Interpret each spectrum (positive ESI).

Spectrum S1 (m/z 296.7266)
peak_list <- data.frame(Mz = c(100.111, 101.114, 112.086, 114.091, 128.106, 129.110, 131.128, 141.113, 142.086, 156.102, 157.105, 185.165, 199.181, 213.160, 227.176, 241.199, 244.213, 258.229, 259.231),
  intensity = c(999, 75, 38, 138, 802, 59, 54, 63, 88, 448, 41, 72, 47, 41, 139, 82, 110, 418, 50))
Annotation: Formula: undetermined. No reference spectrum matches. It comes off at 5.1 min.

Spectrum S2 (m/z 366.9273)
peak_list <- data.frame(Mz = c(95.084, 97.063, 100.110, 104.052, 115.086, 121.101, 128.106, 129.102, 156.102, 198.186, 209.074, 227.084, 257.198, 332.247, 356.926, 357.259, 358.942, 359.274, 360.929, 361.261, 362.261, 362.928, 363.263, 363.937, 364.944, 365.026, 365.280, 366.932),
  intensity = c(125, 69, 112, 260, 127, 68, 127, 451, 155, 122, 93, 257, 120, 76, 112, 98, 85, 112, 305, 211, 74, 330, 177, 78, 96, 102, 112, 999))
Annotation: Low-mass fragments fit 115.086 C5H11N2O+, 100.110 C6H14N+. Formula: undetermined. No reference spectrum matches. It comes off at 5.2 min.

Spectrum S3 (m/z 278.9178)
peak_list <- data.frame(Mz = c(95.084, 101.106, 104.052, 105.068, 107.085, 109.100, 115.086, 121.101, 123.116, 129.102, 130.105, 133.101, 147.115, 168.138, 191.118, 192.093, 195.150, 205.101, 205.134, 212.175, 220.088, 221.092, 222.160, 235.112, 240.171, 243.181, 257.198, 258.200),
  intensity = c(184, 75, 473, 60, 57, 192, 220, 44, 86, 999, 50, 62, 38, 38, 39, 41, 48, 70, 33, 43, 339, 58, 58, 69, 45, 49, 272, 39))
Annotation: Formula: undetermined. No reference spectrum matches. It comes off at 5.4 min.

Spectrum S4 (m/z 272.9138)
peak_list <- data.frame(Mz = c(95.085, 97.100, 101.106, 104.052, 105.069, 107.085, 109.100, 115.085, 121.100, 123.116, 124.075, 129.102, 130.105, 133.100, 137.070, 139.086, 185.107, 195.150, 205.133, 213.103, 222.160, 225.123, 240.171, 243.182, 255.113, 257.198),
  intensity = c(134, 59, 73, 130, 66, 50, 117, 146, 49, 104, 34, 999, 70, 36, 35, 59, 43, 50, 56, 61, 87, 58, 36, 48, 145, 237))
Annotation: Formula: undetermined. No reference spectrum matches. It comes off at 5.5 min.

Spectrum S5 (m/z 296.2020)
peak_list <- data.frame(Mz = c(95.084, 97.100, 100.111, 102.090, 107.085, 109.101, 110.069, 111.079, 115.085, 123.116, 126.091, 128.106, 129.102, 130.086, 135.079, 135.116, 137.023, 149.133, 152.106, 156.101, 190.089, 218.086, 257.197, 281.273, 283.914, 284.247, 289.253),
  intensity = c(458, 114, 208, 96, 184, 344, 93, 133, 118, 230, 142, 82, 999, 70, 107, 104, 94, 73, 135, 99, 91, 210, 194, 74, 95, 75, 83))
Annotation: Low-mass fragments fit 149.133 C11H17+, 115.085 C5H11N2O+, 100.111 C6H14N+, 97.100 C7H13+. Formula: undetermined. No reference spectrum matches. It comes off at 5.6 min.

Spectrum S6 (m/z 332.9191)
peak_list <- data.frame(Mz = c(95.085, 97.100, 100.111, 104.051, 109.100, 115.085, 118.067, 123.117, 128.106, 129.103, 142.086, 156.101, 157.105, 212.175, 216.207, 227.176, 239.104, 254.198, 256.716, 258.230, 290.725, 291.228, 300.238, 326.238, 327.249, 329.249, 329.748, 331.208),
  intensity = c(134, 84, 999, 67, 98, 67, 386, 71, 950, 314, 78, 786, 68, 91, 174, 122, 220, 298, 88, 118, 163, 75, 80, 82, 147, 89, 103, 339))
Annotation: Low-mass fragments fit 123.117 C9H15+, 115.085 C5H11N2O+, 100.111 C6H14N+, 97.100 C7H13+. Formula: undetermined. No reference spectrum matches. It comes off at 5.7 min.

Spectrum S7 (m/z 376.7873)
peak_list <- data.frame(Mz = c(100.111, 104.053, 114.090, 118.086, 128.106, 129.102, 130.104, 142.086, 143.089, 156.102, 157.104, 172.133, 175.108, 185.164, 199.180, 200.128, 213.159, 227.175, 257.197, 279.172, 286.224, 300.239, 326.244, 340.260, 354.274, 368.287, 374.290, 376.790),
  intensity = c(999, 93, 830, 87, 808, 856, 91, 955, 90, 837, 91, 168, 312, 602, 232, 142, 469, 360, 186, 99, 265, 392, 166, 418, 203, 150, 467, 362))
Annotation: Low-mass fragments fit 118.086 C5H12NO2+, 100.111 C6H14N+. Formula: undetermined. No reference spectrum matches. It comes off at 5.9 min.

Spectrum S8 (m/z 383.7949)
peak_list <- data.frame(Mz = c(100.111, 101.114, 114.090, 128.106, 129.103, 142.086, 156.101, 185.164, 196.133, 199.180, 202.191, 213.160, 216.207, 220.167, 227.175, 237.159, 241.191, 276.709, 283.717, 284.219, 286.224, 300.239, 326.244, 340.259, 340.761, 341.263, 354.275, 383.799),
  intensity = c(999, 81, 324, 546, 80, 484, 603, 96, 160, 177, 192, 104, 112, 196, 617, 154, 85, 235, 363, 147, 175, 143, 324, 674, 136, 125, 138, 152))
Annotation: Low-mass fragments fit 100.111 C6H14N+. Formula: undetermined. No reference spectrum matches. It comes off at 6.0 min.

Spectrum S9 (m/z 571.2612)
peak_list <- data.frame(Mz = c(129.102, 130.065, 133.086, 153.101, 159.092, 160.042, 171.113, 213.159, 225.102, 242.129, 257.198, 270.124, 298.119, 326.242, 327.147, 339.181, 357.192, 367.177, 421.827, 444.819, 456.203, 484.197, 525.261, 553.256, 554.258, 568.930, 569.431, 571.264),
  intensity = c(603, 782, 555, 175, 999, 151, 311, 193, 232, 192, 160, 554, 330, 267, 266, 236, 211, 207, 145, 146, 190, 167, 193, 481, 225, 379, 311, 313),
  annotation = c(NA, "C9H8N+", NA, "C8H13N2O+", "C10H11N2+", NA, "C8H15N2O2+", "C11H21N2O2+", "C14H13N2O+", "C14H16N3O+", NA, NA, NA, NA, NA, NA, NA, NA, NA, NA, "C26H26N5O3+", "C27H26N5O4+ loss of C4H9NO", "C30H33N6O3+ loss of CH2O2", "C31H33N6O4+ loss of H2O", NA, NA, NA, "C31H35N6O5+ (precursor)"))
Annotation: Ion formula probably C31H35N6O5+. Estimated probability 0.55. It comes off at 6.4 min.

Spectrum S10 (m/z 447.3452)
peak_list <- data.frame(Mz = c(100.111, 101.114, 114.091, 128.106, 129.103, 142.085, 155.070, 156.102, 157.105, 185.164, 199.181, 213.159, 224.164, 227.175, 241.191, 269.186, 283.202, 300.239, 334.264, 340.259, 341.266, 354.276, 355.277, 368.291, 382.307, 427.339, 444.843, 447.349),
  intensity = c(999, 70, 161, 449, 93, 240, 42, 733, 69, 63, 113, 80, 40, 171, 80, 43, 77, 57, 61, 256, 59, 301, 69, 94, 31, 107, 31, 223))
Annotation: Neutral losses: HF to 427.339. Low-mass fragments fit 100.111 C6H14N+. Formula: undetermined. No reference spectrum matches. It comes off at 6.9 min.

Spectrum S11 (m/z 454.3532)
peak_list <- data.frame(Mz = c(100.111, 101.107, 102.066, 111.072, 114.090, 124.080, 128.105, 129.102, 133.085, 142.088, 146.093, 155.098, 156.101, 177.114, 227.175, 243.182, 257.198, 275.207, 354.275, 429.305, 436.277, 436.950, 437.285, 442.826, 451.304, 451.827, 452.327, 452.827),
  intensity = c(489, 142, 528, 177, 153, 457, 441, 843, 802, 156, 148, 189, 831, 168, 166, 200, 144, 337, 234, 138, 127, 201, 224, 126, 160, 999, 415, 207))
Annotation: Low-mass fragments fit 101.107 C5H13N2+, 100.111 C6H14N+. Formula: undetermined. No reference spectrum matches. It comes off at 7.2 min.

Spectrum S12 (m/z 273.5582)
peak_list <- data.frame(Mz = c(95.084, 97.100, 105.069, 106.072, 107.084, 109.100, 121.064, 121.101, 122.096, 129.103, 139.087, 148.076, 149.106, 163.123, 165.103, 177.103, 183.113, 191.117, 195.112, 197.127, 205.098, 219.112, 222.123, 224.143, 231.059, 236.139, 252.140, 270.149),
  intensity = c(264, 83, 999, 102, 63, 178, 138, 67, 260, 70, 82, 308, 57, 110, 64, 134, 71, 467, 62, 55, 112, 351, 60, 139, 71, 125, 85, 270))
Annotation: Formula: undetermined. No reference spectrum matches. It comes off at 7.5 min.

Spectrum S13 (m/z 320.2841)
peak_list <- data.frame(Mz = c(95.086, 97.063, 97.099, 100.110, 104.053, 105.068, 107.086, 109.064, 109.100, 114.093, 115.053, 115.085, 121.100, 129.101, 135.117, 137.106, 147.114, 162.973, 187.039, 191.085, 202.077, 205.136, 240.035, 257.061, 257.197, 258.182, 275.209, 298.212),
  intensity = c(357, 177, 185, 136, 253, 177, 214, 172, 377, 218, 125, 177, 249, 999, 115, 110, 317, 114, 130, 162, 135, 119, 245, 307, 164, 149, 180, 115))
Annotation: Low-mass fragments fit 115.085 C5H11N2O+, 107.086 C8H11+, 100.110 C6H14N+, 97.099 C7H13+, 95.086 C7H11+. Formula: undetermined. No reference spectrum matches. It comes off at 7.7 min.

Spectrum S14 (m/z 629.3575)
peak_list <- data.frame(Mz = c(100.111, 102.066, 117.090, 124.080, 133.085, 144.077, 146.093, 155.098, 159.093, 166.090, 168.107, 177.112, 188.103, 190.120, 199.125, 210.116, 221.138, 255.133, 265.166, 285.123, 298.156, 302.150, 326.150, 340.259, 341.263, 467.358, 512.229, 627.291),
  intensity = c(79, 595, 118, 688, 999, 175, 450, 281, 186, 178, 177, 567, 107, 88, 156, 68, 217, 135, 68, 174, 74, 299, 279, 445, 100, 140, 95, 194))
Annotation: Low-mass fragments fit 100.111 C6H14N+. Formula: undetermined. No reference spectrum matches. It comes off at 7.8 min.

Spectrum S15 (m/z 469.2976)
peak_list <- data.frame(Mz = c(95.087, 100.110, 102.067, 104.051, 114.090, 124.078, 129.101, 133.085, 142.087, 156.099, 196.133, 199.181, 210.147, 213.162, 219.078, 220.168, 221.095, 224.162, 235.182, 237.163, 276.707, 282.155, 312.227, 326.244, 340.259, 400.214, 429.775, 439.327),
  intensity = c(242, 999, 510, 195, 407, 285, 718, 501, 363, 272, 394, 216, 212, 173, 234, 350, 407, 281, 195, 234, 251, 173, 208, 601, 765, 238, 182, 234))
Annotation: Neutral losses: C5H7NO3 to 340.259. Low-mass fragments fit 100.110 C6H14N+, 95.087 C7H11+. Formula: undetermined. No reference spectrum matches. It comes off at 8.9 min.

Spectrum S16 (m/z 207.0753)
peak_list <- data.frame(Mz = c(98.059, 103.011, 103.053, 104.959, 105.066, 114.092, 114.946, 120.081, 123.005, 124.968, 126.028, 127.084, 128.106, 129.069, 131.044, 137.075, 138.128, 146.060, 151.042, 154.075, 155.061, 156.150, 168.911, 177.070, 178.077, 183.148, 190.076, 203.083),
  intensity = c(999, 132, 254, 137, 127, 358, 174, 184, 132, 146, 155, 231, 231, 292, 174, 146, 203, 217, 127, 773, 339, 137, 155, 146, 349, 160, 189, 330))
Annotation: Formula: undetermined. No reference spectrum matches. It comes off at 9.4 min.

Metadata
Organism: Photorhabdus or Xenorhabdus
Acquired on: impact
Preparation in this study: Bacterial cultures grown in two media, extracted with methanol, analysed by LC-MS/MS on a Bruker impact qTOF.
Sample metadata: method: Bruker impact qTOF LC-MS/MS; material: bacterial culture extract; extract: methanol
Title: PhotoXeno Thai screen
Repository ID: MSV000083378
